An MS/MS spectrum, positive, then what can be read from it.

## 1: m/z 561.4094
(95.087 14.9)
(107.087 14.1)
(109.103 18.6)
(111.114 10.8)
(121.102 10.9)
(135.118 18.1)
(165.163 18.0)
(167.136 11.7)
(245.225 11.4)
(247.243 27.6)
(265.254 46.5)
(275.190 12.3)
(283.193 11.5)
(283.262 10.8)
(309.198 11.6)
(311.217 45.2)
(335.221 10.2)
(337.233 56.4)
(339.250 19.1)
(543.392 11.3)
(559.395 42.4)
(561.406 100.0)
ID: Low-mass fragments fit 135.118 C10H15+, 121.102 C9H13+. Formula: undetermined. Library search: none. Retention 11.6 min.

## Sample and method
Organism: Homo sapiens
Instrument: maXis
Material: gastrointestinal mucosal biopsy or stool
Method: aqueous extract, maXis
Study: Human dataset
